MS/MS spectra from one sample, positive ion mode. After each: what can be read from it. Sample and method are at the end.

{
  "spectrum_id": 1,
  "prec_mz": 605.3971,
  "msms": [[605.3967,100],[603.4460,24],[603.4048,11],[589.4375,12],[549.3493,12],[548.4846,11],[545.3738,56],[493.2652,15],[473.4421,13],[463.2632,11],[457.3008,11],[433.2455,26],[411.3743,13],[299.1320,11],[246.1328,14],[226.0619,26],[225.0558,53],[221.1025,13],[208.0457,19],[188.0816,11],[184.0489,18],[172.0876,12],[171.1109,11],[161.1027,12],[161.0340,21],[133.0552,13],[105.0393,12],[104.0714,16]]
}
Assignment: Mass differences fit C2H4O2 to 545.3738. Fragments with one fitting formula: 104.0714 C4H10NO2+. Formula: undetermined. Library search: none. Eluted at 6.8 min.

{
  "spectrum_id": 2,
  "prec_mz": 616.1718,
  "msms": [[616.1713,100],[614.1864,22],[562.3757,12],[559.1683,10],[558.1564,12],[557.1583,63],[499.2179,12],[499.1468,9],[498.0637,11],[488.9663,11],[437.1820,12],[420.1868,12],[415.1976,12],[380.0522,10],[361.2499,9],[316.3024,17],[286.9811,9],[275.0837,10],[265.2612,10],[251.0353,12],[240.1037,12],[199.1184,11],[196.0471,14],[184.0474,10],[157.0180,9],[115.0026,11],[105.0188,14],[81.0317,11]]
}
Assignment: Fragments with one fitting formula: 115.0026 C4H3O4+, 105.0188 C3H5O4+. Formula: undetermined. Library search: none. Eluted at 5.4 min.

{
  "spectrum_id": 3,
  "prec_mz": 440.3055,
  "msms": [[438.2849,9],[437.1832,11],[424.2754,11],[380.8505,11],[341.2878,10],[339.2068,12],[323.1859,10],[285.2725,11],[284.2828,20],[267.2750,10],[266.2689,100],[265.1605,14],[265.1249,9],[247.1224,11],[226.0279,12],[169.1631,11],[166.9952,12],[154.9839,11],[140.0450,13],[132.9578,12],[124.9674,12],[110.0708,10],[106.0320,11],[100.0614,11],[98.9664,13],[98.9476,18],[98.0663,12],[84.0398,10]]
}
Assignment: Fragments with one fitting formula: 110.0708 C5H8N3+. Formula: undetermined. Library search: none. Eluted at 5.6 min.

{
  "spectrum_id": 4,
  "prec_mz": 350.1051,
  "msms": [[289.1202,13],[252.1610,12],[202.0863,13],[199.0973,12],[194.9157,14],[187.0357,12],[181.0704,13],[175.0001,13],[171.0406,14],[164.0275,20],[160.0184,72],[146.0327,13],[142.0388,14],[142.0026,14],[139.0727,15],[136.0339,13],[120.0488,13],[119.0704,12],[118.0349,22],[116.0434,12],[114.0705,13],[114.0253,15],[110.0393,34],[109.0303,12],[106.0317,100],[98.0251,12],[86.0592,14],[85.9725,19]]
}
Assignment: Fragments with one fitting formula: 119.0704 C5H11O3+, 86.0592 C4H8NO+. Formula: undetermined. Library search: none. Eluted at 2.7 min.

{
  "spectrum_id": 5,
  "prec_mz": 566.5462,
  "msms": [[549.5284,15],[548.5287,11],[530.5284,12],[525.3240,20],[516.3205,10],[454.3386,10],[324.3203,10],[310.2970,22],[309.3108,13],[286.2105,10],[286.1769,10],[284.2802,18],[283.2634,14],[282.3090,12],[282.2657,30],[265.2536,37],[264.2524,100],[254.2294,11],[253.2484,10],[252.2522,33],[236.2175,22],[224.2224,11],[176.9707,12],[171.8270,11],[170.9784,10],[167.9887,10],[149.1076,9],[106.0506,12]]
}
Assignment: Mass differences fit 2 H2O to 530.5284. Fragments with one fitting formula: 106.0506 C3H8NO3+. Formula: undetermined. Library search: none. Eluted at 6.8 min.

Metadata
Source: Homo sapiens
Mass spectrometer: maXis
Study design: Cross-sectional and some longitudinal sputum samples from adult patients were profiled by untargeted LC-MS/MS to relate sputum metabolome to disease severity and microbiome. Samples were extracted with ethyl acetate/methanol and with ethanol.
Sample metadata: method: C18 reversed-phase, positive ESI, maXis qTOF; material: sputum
Data set: Cross Sectional CF Sputum Samples
